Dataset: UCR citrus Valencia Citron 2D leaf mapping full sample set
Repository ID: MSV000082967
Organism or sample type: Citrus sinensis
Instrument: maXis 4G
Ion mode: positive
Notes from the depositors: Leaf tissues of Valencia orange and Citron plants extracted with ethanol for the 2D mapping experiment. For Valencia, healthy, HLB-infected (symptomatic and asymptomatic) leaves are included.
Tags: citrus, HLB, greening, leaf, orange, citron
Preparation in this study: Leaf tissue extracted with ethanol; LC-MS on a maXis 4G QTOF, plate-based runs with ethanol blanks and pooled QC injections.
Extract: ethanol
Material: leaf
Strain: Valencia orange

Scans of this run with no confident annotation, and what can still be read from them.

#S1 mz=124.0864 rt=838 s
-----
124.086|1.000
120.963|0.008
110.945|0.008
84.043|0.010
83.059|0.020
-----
Tentative composition C6H10N3+.

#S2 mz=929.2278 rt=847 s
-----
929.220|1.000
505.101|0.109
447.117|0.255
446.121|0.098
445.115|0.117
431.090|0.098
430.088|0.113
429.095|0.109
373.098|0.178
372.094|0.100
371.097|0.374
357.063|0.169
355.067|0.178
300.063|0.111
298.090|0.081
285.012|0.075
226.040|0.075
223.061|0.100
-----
Reads as siloxane background ion. This scan alone may not settle the call. (p = 0.93)

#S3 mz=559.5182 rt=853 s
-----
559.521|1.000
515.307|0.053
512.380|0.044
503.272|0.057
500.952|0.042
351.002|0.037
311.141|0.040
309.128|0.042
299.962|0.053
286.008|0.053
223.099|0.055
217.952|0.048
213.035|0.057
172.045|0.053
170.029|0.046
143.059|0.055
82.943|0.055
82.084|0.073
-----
Tentative composition C34H68N2NaO2+. This ion alone may not settle the call.

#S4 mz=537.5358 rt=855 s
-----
537.538|0.373 [precursor]
299.305|0.172 [C18H39N2O+]
283.283|0.243
282.280|1.000 [C18H36NO+]
281.296|0.164 [C18H37N2+]
-----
[M+H]+ of C34H68N2O2; a weak lead is N-[2-(hexadecanoylamino)ethyl]hexadecanamide, CCCCCCCCCCCCCCCC(=O)NCCNC(=O)CCCCCCCCCCCCCCC or something close to it. Class: Fatty Acyls. This scan alone may not settle the call. (p = 0.59).
Structure candidates for C34H68N2O2 [M+H]+, most likely first: N-[2-(hexadecanoylamino)ethyl]hexadecanamide, CCCCCCCCCCCCCCCC(=O)NCCNC(=O)CCCCCCCCCCCCCCC: 59% | something else: 41%

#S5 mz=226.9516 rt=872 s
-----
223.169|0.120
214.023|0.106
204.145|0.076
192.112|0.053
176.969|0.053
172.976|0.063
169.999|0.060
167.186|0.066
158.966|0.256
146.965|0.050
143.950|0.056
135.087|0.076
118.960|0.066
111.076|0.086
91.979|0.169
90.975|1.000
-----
Reads as inorganic or metal-containing ion. (p = 0.80)

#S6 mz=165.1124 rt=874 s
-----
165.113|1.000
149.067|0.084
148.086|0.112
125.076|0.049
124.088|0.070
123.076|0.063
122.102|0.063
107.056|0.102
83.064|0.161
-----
Tentative composition C8H13N4+. This scan alone may not settle the call.

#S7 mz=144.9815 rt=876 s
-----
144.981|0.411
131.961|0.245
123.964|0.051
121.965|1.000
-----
Reads as inorganic or metal-containing ion. (p = 0.80)

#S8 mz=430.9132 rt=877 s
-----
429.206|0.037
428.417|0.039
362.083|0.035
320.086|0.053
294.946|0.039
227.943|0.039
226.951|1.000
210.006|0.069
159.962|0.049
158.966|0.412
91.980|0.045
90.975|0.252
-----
Reads as inorganic or metal-containing ion. (p = 0.80)

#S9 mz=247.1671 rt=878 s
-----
207.128|0.033
206.167|0.043
206.140|0.071 [C10H16N5+ loss of C2H3N]
205.005|0.045
189.115|0.085
188.004|0.123
187.104|0.050
174.988|0.040
165.113|0.096 [C8H13N4+ loss of C4H6N2]
164.989|0.103
163.996|0.043
160.105|0.040
148.086|0.077 [C8H10N3+ loss of C4H9N3]
138.996|0.049
125.089|0.137
124.086|1.000 [C6H10N3+ loss of C6H9N3]
83.054|0.049
-----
Composition C12H19N6+; not identified further. This scan alone may not settle the call. (p = 0.97)

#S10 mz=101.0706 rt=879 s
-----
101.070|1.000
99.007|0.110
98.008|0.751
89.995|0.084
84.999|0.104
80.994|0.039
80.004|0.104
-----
Ion C4H9N2O+, likely [M+H]+ of C4H8N2O; structure open. Some main peaks are unassigned, so the spectrum may be mixed.

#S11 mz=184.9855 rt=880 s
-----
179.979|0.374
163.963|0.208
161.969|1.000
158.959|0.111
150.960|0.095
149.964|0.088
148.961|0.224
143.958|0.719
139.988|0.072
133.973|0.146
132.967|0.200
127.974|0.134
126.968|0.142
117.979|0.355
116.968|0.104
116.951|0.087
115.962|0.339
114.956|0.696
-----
Reads as inorganic or metal-containing ion. (p = 0.80)

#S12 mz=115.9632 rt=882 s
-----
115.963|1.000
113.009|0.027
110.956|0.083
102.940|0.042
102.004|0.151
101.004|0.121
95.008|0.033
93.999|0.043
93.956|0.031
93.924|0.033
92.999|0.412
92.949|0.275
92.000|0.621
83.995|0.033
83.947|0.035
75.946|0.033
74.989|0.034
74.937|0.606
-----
Reads as inorganic or metal-containing ion. This scan alone may not settle the call. (p = 0.74)

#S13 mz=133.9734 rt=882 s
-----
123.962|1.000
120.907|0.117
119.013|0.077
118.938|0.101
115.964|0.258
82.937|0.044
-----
Reads as inorganic or metal-containing ion. (p = 0.80)

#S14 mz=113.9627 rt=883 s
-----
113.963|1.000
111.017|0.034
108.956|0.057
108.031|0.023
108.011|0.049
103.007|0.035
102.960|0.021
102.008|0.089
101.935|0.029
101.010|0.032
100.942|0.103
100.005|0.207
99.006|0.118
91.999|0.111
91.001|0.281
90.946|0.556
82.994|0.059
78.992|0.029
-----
Probably not a sample metabolite as such: iron adduct ion, FeC2H4NO+. This scan alone may not settle the call. (p = 0.92)

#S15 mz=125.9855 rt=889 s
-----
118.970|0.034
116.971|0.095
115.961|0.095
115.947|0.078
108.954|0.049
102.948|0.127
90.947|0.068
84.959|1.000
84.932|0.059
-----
Reads as inorganic or metal-containing ion. (p = 0.80)

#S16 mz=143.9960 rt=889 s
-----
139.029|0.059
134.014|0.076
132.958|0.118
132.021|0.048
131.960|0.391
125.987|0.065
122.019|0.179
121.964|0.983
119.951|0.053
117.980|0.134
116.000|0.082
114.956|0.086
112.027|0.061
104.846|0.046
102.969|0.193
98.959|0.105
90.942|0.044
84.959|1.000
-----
Reads as inorganic or metal-containing ion. (p = 0.80)

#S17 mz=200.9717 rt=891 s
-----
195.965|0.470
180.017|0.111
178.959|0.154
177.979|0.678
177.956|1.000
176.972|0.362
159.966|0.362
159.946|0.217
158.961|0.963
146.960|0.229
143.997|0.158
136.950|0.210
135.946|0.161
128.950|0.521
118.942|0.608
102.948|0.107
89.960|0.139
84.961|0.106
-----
Reads as inorganic or metal-containing ion. (p = 0.80)

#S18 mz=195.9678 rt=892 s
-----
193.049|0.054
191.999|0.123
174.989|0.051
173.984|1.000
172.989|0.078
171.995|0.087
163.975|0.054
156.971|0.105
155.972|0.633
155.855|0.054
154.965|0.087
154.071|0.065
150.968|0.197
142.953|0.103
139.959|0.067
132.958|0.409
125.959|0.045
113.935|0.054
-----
Reads as inorganic or metal-containing ion. (p = 0.80)

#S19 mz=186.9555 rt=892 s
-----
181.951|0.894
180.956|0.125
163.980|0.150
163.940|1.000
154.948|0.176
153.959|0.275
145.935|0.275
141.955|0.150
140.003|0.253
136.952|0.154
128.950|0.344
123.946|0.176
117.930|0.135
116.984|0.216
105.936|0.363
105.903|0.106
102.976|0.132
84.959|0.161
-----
Reads as inorganic or metal-containing ion. This scan alone may not settle the call. (p = 0.78)

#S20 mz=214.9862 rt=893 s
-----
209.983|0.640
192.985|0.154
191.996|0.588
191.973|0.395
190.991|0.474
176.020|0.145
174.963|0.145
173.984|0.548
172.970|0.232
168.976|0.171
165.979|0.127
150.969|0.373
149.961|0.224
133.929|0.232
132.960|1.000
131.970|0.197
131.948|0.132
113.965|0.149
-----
Reads as inorganic or metal-containing ion. This scan alone may not settle the call. (p = 0.77)

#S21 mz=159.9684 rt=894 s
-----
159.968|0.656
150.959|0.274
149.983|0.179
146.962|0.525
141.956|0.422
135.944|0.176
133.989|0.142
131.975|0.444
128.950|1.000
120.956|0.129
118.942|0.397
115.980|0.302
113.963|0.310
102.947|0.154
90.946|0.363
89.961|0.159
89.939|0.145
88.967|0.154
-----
Reads as inorganic or metal-containing ion. (p = 0.80)

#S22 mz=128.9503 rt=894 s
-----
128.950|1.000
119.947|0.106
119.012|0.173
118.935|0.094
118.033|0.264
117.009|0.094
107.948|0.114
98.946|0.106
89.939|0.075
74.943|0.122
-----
Ion C2H3Cl2O2+, likely [M+H]+ of C2H2Cl2O2; structure open.

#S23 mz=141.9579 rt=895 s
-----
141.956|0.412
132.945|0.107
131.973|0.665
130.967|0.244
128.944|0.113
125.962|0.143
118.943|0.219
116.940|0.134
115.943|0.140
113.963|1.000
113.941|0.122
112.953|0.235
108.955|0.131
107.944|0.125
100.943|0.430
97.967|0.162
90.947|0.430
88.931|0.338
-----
Reads as inorganic or metal-containing ion. This scan alone may not settle the call. (p = 0.78)

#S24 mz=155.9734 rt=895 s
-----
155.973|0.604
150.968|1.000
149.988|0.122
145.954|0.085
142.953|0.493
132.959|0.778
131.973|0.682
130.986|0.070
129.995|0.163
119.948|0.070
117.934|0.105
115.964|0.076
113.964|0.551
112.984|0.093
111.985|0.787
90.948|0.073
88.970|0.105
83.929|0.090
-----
Reads as inorganic or metal-containing ion. (p = 0.80)

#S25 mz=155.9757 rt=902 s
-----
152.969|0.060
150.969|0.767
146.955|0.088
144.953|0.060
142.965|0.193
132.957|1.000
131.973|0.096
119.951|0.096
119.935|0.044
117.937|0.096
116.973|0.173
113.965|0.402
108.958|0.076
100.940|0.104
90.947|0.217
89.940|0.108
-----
Reads as inorganic or metal-containing ion. (p = 0.80)
